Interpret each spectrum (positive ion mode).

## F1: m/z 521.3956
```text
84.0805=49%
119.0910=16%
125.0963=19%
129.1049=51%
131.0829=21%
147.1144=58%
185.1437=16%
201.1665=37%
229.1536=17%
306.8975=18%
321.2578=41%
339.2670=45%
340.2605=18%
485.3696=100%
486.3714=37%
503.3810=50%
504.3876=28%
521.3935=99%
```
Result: Composition C30H53N2O5+; not identified further. Retention 3.9 min.

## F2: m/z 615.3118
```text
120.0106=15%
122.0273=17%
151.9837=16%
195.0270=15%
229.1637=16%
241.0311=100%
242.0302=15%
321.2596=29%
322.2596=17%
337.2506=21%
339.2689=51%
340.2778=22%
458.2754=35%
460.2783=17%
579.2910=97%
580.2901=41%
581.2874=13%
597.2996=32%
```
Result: Likely formula C30H50N2O7S2 ([M+H]+, ion C30H51N2O7S2+). Likely class: Steroids and steroid derivatives. (p = 0.89). Retention 4.2 min.
Candidates for C30H50N2O7S2 [M+H]+, with the chance of each: CC(CCC(=O)NC(CSSCC(N)C(=O)O)C(=O)O)C1CCC2C3CCC4CC(O)CCC4(C)C3CC(O)C12C (in silico), p=23%; none of these, p=77%
Peak assignments: m/z 120.0106 C3H6NO2S+; m/z 122.0273 C3H8NO2S+; m/z 151.9837 C3H6NO2S2+; m/z 195.0270 C13H7S+; m/z 322.2596 C16H36NO5+; m/z 339.2689 C24H35O+; m/z 458.2754 C24H44NO3S2+; m/z 579.2910 C30H47N2O5S2+ (2 H2O lost); m/z 597.2996 C30H49N2O6S2+ (H2O lost)

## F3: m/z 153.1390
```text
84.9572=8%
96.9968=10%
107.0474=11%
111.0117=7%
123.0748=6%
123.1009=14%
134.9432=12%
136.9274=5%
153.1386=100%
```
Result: Ion formula probably C9H17N2+. Retention 4.3 min.

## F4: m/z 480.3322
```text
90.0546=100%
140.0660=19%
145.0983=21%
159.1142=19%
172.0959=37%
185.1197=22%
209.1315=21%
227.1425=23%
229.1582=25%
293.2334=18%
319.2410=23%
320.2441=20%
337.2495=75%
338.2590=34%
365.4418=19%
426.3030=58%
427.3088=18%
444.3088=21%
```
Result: Tentatively Ala-CA, CC(NC(=O)CCC(C)C1CCC2C3C(O)CC4CC(O)CCC4(C)C3CC(O)C12C)C(=O)O or a related isomer (C27H45NO6, [M+H]+). Retention 4.4 min.

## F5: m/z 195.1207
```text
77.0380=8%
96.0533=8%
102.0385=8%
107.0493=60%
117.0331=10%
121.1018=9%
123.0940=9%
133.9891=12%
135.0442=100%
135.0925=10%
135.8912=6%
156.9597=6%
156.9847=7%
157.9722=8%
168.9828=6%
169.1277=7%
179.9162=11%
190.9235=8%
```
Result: Ion formula probably C11H16NO2+. What was isolated is the M+1 isotope of that ion. (p = 0.87). Retention 4.5 min.

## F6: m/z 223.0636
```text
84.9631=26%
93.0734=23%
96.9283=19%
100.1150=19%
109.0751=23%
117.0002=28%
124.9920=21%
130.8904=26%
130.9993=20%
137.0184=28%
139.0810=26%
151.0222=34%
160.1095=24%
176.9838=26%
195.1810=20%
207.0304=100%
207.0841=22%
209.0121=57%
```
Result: Ion formula probably C9H19S3+. This scan alone may not settle the call. Some main peaks are unassigned, so the spectrum may be mixed. Retention 4.5 min.

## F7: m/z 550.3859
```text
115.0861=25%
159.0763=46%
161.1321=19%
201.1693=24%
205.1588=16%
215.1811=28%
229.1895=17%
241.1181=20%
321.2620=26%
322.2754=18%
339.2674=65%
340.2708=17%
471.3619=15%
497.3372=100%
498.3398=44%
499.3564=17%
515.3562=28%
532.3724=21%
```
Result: Tentatively Citrulline-UDCA, CC(CCC(=O)NC(CCCNC(N)=O)C(=O)O)C1CCC2C3C(O)CC4CC(O)CCC4(C)C3CCC12C or a related isomer (C30H51N3O6, [M+H]+). Likely class: Steroids and steroid derivatives. (p = 0.67). Retention 4.6 min.
Peak assignments: m/z 115.0861 C5H11N2O+; m/z 159.0763 C6H11N2O3+; m/z 161.1321 C12H17+; m/z 205.1588 C14H21O+; m/z 241.1181 C11H17N2O4+; m/z 322.2754 C20H36NO2+; m/z 339.2674 C24H35O+; m/z 497.3372 C30H45N2O4+ (2 H2O + NH3 lost); m/z 532.3724 C30H50N3O5+ (H2O lost)

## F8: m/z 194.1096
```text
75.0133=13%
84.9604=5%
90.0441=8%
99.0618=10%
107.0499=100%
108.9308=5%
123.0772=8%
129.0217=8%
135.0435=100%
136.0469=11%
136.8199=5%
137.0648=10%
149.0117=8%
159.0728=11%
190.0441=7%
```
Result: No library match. Formula: undetermined. Precursor loses H2O + NH3 to 159.0728. Retention 4.7 min.

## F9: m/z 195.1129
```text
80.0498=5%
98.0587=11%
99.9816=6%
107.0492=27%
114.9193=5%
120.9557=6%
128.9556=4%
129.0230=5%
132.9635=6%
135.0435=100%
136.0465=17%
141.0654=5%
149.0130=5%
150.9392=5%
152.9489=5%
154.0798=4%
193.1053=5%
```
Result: Composition C10H15N2O2+; not identified further. This scan alone may not settle the call. (p = 0.97). Retention 4.7 min.
Candidates for C10H14N2O2 [M+H]+, with the chance of each: 4-[(2-aminoethylamino)methyl]benzoic acid, NCCNCc1ccc(C(=O)O)cc1, p=9%; 2-aminoethyl 4-(aminomethyl)benzoate, NCCOC(=O)c1ccc(CN)cc1, p=4%; none of these, p=87%
Peak assignments: m/z 80.0498 C5H6N+; m/z 107.0492 C7H7O+ (C3H8N2O lost); m/z 135.0435 C8H7O2+ (C2H8N2 lost); m/z 141.0654 C6H9N2O2+ (C4H6 lost)

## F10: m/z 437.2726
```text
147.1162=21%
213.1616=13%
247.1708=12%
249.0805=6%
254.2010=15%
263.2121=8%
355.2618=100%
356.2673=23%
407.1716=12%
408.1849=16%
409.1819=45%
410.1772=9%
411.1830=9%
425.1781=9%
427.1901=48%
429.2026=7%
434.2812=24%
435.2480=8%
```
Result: Ion formula probably C25H41O4S+. This scan alone may not settle the call. Some main peaks are unassigned, so the spectrum may be mixed. Retention 4.9 min.

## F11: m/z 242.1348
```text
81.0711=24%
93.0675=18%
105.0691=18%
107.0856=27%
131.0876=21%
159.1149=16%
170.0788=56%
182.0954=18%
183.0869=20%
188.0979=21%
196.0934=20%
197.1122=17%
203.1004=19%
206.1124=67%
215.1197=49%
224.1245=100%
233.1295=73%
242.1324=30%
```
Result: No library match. Formula: undetermined. Precursor loses H2O to 224.1245, 2 H2O to 206.1124, CH3NO to 197.1122, C2H6O to 196.0934. Retention 4.9 min.

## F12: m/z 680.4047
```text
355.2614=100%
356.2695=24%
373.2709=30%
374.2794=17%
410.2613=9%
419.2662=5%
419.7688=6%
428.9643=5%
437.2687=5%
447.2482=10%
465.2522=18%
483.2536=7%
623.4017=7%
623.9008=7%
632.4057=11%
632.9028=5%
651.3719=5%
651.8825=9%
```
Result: Ion formula probably C36H58NO11+. This scan alone may not settle the call. (p = 0.78). Retention 4.9 min.
Peak assignments: m/z 355.2614 C24H35O2+; m/z 356.2695 C24H36O2+•; m/z 374.2794 C24H38O3+•; m/z 651.3719 C35H55O11+ (CH3N lost)

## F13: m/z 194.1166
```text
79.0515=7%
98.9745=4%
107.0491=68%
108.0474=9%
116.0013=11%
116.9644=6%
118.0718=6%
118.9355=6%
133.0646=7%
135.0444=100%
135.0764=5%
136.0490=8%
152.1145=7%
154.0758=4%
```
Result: Composition C11H16NO2+; not identified further. This scan alone may not settle the call. (p = 0.97). Retention 5.0 min.
Peak assignments: m/z 107.0491 C7H7O+ (C4H9NO lost); m/z 133.0646 C9H9O+ (C2H7NO lost); m/z 135.0444 C8H7O2+ (C3H9N lost)

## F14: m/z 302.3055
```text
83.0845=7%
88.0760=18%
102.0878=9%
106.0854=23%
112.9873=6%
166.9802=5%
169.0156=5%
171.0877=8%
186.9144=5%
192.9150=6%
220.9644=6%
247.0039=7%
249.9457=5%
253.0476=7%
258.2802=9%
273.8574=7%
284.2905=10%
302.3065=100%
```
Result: Composition C18H40NO2+; not identified further. Retention 5.1 min.

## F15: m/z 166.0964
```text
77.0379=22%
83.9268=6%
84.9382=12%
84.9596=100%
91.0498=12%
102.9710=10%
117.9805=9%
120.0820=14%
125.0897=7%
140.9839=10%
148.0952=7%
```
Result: Ion formula probably C8H12N3O+. This scan alone may not settle the call. Some main peaks are unassigned, so the spectrum may be mixed. Retention 5.1 min.

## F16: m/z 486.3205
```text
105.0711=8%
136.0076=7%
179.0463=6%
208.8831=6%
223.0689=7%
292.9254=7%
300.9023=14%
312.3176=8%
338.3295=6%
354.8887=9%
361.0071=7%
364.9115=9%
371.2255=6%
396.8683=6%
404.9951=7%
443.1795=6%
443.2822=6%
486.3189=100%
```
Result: Ion formula probably C27H45NNaO5+. Another ion of the same compound would help confirm this. Retention 5.3 min.

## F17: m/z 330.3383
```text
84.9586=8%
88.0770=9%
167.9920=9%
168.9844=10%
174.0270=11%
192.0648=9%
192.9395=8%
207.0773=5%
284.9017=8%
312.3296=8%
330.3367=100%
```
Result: Ion formula probably C20H44NO2+. This scan alone may not settle the call. Retention 5.8 min.

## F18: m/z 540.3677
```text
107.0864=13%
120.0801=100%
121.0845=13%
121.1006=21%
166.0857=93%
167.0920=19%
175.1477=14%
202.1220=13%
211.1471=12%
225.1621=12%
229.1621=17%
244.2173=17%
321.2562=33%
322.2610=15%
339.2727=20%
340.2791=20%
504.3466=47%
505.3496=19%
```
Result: Tentatively Phe-DCA, CC(CCC(=O)NC(Cc1ccccc1)C(=O)O)C1CCC2C3CCC4CC(O)CCC4(C)C3CC(O)C12C or a related isomer (C33H49NO5, [M+H]+). Likely class: Steroids and steroid derivatives. (p = 0.68). Retention 6.2 min.
Candidates for C33H49NO5 [M+H]+, with the chance of each: Phenylalanine conjugated chenodeoxycholic acid, CC(CCC(=O)NC(Cc1ccccc1)C(=O)O)C1CCC2C3C(O)CC4CC(O)CCC4(C)C3CCC12C, p=20%; Phe-DCA, CC(CCC(=O)NC(Cc1ccccc1)C(=O)O)C1CCC2C3CCC4CC(O)CCC4(C)C3CC(O)C12C, p=6%; COC(=O)C(NC(=O)CCC(C)C1CCC2C3CCC4CC(O)CCC4(C)C3CC(O)C12C)c1ccccc1, p=3%; none of these, p=71%
Peak assignments: m/z 107.0864 C8H11+; m/z 120.0801 C8H10N+; m/z 121.1006 C9H13+; m/z 166.0857 C9H12NO2+; m/z 175.1477 C13H19+; m/z 202.1220 C13H16NO+; m/z 211.1471 C16H19+; m/z 244.2173 C18H28+•; m/z 321.2562 C24H33+; m/z 504.3466 C33H46NO3+ (2 H2O lost)

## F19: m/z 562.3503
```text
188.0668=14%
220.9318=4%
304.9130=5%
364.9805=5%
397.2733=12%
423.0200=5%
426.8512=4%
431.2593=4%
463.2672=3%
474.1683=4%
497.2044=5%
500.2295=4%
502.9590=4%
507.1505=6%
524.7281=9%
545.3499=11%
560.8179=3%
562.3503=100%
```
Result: Composition C33H49NNaO5+; not identified further. This scan alone may not settle the call. Retention 6.2 min.

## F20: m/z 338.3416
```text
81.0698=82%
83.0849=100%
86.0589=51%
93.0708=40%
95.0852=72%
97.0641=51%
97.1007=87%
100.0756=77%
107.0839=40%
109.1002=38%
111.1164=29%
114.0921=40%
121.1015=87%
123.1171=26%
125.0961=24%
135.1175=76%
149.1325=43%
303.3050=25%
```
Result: Likely formula C22H43NO ([M+H]+, ion C22H44NO+). Likely class: Fatty Acyls. (p = 0.95). Retention 6.4 min.
Peak assignments: m/z 81.0698 C6H9+; m/z 83.0849 C6H11+; m/z 93.0708 C7H9+; m/z 95.0852 C7H11+; m/z 97.0641 C6H9O+; m/z 97.1007 C7H13+; m/z 100.0756 C5H10NO+; m/z 109.1002 C8H13+; m/z 111.1164 C8H15+; m/z 114.0921 C6H12NO+; m/z 121.1015 C9H13+; m/z 123.1171 C9H15+; m/z 125.0961 C8H13O+; m/z 135.1175 C10H15+; m/z 149.1325 C11H17+; m/z 303.3050 C22H39+ (H2O + NH3 lost)

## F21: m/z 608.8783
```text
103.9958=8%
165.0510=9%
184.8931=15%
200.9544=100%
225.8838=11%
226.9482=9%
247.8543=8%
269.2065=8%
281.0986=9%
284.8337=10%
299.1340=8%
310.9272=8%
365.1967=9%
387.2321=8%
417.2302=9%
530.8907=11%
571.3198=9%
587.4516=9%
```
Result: Reads as inorganic or metal-containing ion. This scan alone may not settle the call. (p = 0.78). Retention 6.5 min.

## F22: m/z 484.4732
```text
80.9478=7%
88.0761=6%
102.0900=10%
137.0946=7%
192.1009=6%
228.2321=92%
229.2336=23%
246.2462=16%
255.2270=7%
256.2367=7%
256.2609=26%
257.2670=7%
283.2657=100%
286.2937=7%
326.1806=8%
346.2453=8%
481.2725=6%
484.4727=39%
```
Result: Ion formula probably C30H62NO3+. This scan alone may not settle the call. Retention 6.6 min.

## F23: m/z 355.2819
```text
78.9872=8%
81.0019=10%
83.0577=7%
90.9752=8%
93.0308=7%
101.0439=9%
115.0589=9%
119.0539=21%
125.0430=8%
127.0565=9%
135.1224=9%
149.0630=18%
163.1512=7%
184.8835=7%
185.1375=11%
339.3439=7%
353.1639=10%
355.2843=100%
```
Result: Ion formula probably C21H39O4+. This scan alone may not settle the call. Retention 6.7 min.

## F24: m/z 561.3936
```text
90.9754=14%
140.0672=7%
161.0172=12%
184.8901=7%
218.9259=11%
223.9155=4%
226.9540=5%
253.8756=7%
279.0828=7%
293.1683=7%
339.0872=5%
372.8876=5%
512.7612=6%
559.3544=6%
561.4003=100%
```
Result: Ion formula probably C28H58NaO9+. This scan alone may not settle the call. Retention 6.7 min.

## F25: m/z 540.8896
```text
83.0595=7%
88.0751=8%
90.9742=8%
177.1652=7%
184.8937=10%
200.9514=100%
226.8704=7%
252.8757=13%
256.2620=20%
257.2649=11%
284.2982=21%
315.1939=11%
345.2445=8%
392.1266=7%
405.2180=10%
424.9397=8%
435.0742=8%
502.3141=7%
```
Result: Reads as inorganic or metal-containing ion. This scan alone may not settle the call. (p = 0.75). Retention 6.7 min.

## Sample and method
Organism or sample type: Enterococcus faecium
Mass spectrometer: maXis
Medium: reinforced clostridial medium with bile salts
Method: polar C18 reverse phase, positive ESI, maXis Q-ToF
Time: 72 h anaerobic incubation
Material: bacterial culture
Extract: methanol
Strain: Enterococcus faecium ERV165
Study: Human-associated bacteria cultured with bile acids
